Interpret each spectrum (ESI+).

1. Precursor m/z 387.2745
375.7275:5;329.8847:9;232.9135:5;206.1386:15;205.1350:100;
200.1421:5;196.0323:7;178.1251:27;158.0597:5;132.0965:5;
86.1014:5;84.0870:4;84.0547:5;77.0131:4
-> The ion is C20H36N4NaO2+. A better scan would help confirm this. Estimated probability 0.96. Retention 2.8 min.
Peak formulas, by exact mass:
  77.0131: C4HN2+
  178.1251: C11H16NO+
  205.1350: C12H17N2O+ (loss of C8H19N2NaO)

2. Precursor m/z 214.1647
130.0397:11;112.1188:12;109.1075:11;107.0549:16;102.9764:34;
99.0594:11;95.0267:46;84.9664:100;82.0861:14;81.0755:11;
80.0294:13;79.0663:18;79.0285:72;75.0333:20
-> No confident match or formula. Retention 2.8 min.

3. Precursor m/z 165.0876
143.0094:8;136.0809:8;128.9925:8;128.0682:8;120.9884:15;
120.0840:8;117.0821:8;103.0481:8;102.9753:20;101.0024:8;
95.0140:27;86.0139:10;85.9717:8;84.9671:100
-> Not annotated. Retention 2.9 min.

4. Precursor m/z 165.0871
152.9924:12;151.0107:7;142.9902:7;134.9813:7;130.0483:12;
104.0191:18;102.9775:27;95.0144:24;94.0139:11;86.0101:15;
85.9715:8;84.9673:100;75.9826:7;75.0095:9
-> No annotation. Retention 2.9 min.

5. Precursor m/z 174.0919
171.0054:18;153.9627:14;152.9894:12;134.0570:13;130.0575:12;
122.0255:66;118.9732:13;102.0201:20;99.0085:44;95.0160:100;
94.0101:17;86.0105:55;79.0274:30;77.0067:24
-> Not annotated. Retention 3.0 min.

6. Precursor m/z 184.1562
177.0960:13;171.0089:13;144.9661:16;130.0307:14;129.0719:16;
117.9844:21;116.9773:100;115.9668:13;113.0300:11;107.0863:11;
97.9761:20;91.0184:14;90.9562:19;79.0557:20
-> Unknown. Retention 3.0 min.

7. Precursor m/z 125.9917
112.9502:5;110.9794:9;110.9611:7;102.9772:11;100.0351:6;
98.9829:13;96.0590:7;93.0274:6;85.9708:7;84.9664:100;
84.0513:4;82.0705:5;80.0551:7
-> Likely inorganic or metal-containing ion. Estimated probability 0.80. Retention 3.1 min.

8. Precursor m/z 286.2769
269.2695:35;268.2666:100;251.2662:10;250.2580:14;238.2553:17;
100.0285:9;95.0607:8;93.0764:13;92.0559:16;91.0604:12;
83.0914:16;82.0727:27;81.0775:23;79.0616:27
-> Neutral losses: H2O to 268.2666, 2 H2O to 250.2580. Retention 3.1 min.

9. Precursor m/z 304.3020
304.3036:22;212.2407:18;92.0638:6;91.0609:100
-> Tentative composition C21H38N+. A better scan would help confirm this. Much of the strong signal is not assigned to this ion. Retention 3.3 min.

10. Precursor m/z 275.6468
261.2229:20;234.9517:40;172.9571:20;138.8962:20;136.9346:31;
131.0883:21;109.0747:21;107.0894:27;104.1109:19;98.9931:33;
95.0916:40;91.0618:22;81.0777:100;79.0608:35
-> No annotation. Retention 3.4 min.

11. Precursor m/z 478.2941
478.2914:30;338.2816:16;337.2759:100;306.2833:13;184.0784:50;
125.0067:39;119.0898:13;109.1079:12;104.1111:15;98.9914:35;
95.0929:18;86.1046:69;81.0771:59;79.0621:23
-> The ion is C23H45NO7P+. Retention 3.4 min.

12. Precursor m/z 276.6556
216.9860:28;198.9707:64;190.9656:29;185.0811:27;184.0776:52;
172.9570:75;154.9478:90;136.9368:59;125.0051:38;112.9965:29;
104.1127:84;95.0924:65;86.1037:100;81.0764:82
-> Likely inorganic or metal-containing ion. A better scan would help confirm this. Estimated probability 0.78. Retention 3.5 min.

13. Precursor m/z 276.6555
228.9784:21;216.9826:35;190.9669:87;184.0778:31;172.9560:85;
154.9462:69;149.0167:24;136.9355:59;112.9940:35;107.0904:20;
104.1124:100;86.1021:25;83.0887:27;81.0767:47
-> Likely inorganic or metal-containing ion. A better scan would help confirm this. Estimated probability 0.78. Retention 3.5 min.

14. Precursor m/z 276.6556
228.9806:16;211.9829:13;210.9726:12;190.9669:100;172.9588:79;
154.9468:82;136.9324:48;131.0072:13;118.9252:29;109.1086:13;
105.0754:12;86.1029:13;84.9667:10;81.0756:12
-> Likely inorganic or metal-containing ion. Estimated probability 0.80. Retention 3.5 min.

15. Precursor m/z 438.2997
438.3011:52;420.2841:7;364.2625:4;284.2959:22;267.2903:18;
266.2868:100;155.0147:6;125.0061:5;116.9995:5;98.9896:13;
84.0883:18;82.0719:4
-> Tentatively the lipid LPE O-16:1 (C21H44NO6P, [M+H]+). A better scan would help confirm this. Estimated probability 0.54. Retention 3.6 min.
Peak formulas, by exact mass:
  266.2868: C18H36N+ (loss of C3H9O6P)
  284.2959: C18H38NO+ (loss of C3H7O5P)
  364.2625: C18H39NO4P+ (loss of C3H6O2)
  438.3011: precursor

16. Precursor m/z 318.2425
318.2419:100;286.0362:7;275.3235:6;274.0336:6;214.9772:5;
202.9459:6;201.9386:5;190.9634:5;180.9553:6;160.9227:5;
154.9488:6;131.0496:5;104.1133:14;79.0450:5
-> Tentative composition C20H32NO2+. Retention 3.6 min.

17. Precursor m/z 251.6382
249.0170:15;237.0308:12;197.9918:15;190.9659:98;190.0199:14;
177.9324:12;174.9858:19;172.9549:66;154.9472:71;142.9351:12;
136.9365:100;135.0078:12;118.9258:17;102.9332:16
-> Likely inorganic or metal-containing ion. Estimated probability 0.80. Retention 3.6 min.

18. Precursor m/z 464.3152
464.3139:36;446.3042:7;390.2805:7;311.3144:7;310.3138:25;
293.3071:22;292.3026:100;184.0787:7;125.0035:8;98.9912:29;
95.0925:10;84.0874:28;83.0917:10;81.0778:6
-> Likely the lipid LPE O-18:2 (C23H46NO6P, [M+H]+). Estimated probability 0.78. Retention 3.6 min.
Peak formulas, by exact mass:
  292.3026: C20H38N+ (loss of C3H9O6P)
  310.3138: C20H40NO+ (loss of C3H7O5P)
  390.2805: C20H41NO4P+ (loss of C3H6O2)
  446.3042: C23H45NO5P+ (loss of H2O)
  464.3139: precursor

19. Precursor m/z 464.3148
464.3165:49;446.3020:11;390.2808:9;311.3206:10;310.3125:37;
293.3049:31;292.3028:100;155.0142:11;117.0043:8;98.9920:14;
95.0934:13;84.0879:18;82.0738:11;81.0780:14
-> Likely the lipid LPE O-18:2 (C23H46NO6P, [M+H]+). Estimated probability 0.77. Retention 3.6 min.
Peak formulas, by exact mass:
  292.3028: C20H38N+ (loss of C3H9O6P)
  310.3125: C20H40NO+ (loss of C3H7O5P)
  390.2808: C20H41NO4P+ (loss of C3H6O2)
  446.3020: C23H45NO5P+ (loss of H2O)
  464.3165: precursor

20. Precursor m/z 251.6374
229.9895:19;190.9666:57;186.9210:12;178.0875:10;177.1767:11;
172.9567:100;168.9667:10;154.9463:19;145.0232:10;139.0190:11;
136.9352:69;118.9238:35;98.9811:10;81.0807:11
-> Likely inorganic or metal-containing ion. A better scan would help confirm this. Estimated probability 0.78. Retention 3.6 min.

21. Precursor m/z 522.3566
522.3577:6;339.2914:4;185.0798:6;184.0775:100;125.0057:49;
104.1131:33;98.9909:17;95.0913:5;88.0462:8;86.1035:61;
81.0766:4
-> The ion is C26H53NO7P+. Much of the strong signal is not assigned to this ion. Retention 3.7 min.

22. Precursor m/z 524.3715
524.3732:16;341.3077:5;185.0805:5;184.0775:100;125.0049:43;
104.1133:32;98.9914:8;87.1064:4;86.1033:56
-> The ion is C26H55NO7P+. A better scan would help confirm this. Much of the strong signal is not assigned to this ion. Retention 3.7 min.

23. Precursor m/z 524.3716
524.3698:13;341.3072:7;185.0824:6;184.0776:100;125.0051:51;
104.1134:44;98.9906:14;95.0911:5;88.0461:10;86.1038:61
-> The ion is C26H55NO7P+. A better scan would help confirm this. Much of the strong signal is not assigned to this ion. Retention 3.8 min.

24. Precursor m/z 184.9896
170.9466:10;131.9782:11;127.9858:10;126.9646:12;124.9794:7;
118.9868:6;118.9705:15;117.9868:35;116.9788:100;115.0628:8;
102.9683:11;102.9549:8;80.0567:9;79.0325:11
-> Likely inorganic or metal-containing ion. A better scan would help confirm this. Estimated probability 0.77. Retention 3.8 min.

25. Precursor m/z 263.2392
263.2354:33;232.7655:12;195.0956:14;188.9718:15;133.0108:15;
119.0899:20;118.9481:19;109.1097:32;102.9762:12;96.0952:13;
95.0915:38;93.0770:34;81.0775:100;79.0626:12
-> The ion is C18H31O+. A better scan would help confirm this. Much of the strong signal is not assigned to this ion. Retention 3.9 min.

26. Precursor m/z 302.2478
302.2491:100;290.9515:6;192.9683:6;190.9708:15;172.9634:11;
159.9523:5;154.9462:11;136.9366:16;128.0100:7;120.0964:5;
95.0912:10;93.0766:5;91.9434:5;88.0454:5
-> Tentative composition C20H32NO+. Retention 4.0 min.

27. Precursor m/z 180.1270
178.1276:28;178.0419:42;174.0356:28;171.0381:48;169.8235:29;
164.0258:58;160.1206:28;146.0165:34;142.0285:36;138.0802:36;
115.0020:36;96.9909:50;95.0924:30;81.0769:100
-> Neutral losses: HF to 160.1206, C3H6 to 138.0802. Retention 4.0 min.

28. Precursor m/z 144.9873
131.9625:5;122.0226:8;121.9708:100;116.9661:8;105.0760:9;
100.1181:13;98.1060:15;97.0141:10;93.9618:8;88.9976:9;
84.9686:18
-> Likely inorganic or metal-containing ion. A better scan would help confirm this. Estimated probability 0.61. Retention 4.0 min.

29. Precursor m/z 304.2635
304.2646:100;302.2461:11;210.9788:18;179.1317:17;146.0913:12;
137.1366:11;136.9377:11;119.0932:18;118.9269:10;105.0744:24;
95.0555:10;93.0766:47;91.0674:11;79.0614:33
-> Tentative composition C20H34NO+. A better scan would help confirm this. Much of the strong signal is not assigned to this ion. Retention 4.2 min.

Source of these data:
Sample origin: Mus musculus
Instrument: impact
This injection: treatment: uninfected control; material: ear tissue, lesion site or matched center; time: 8 weeks post-infection; extract: aqueous (50% methanol)
Dataset: Leishmania major ear infection Apr 2017
